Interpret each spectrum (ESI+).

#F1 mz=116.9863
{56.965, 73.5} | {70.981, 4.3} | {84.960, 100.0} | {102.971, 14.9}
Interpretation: Likely inorganic or metal-containing ion. Estimated probability 0.80. Observed at 34.1 min.

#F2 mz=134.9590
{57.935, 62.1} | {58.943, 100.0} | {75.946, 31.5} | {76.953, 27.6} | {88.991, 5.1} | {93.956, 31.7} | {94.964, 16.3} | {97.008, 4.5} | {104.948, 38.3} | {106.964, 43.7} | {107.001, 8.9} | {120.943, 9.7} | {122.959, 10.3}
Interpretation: Likely inorganic or metal-containing ion. Estimated probability 0.80. Observed at 34.1 min.

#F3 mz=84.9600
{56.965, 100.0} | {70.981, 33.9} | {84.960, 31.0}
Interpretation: Reads as calcium adduct ion (CaCHO2+). Estimated probability 0.93. Observed at 34.1 min.

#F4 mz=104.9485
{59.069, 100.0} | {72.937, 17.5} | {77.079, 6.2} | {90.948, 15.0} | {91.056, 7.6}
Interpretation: Likely inorganic or metal-containing ion. A better scan would help confirm this. Estimated probability 0.78. Observed at 34.1 min.

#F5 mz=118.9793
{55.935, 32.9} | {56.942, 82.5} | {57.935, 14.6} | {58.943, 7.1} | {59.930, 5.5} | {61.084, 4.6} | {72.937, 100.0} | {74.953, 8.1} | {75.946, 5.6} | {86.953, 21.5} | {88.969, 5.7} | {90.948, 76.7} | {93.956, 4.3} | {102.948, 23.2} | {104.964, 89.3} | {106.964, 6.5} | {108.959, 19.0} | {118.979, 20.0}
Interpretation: Likely inorganic or metal-containing ion. Estimated probability 0.80. Observed at 34.1 min.

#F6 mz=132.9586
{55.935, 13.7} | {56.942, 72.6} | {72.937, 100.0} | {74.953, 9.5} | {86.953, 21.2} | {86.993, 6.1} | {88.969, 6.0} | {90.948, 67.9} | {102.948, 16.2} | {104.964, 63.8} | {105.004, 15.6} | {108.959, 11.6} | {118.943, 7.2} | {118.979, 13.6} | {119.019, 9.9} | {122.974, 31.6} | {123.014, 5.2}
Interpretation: Likely inorganic or metal-containing ion. Estimated probability 0.80. Observed at 34.1 min.

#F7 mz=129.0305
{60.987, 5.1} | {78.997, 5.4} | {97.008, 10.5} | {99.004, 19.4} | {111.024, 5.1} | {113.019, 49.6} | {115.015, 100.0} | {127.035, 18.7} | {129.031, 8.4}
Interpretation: Reads as magnesium adduct ion (MgC6H5N2+). Estimated probability 0.94. Observed at 34.1 min.

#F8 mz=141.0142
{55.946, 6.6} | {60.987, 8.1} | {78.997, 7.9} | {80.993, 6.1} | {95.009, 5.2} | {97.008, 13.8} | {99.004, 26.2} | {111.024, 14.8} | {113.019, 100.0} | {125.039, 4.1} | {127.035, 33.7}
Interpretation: Likely inorganic or metal-containing ion. A better scan would help confirm this. Estimated probability 0.78. Observed at 34.1 min.

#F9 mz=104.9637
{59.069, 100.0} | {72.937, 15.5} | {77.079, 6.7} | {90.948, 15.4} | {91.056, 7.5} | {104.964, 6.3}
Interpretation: Likely inorganic or metal-containing ion. A better scan would help confirm this. Estimated probability 0.78. Observed at 34.1 min.

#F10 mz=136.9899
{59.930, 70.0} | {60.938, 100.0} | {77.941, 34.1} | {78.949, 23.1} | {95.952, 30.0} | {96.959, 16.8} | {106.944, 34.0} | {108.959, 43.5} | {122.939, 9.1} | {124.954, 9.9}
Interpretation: Likely inorganic or metal-containing ion. Estimated probability 0.80. Observed at 34.1 min.

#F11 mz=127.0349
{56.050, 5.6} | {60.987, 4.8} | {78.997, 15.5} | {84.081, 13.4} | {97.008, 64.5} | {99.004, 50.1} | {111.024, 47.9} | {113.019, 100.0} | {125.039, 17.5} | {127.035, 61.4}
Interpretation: Neutral losses: C2H4 to 99.004. Observed at 34.1 min.

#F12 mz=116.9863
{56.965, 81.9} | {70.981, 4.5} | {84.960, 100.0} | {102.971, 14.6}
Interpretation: Likely inorganic or metal-containing ion. Estimated probability 0.80. Observed at 34.1 min.

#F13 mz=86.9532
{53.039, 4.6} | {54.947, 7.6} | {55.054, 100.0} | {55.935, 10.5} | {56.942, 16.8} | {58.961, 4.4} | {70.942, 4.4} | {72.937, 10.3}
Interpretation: Likely inorganic or metal-containing ion. Estimated probability 0.80. Observed at 34.1 min.

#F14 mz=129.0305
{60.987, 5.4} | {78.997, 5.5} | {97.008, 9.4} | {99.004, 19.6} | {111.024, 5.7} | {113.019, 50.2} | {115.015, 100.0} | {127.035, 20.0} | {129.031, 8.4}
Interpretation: Reads as magnesium adduct ion (MgC6H5N2+). Estimated probability 0.94. Observed at 34.1 min.

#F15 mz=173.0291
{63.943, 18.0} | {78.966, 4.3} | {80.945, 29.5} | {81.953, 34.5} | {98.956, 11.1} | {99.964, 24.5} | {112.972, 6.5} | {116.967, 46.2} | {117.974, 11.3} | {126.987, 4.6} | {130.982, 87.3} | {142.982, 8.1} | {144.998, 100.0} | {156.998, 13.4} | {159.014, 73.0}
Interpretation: Likely inorganic or metal-containing ion. Estimated probability 0.80. Observed at 34.1 min.

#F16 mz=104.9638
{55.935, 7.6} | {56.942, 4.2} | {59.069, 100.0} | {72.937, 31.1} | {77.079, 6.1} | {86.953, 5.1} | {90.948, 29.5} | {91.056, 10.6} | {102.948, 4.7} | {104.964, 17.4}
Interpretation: Likely inorganic or metal-containing ion. A better scan would help confirm this. Estimated probability 0.78. Observed at 34.1 min.

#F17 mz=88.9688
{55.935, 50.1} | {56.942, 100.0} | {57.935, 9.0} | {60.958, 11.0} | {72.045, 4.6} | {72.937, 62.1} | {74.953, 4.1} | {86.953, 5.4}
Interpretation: Likely inorganic or metal-containing ion. Estimated probability 0.80. Observed at 34.1 min.

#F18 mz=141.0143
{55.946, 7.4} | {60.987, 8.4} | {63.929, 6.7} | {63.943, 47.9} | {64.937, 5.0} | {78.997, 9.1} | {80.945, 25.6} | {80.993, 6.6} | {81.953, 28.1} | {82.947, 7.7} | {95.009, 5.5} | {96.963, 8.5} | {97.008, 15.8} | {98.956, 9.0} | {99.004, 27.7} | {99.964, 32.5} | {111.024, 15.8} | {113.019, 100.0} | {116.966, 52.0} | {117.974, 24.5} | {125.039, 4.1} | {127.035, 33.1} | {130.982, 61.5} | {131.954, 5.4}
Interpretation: Likely inorganic or metal-containing ion. Estimated probability 0.80. Observed at 34.1 min.

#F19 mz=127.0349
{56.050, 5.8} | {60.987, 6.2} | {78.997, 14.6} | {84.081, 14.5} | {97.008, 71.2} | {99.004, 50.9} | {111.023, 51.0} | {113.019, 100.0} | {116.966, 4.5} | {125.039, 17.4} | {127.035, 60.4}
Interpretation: Neutral losses: C2H4 to 99.004. Observed at 34.1 min.

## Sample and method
Mass spectrometer: Orbitrap ID-X
Preparation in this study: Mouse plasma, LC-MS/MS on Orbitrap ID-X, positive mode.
Method: positive mode, Orbitrap ID-X
Run type: pooled QC
Dataset: Snake Metabolomics bothrops Daboia
MassIVE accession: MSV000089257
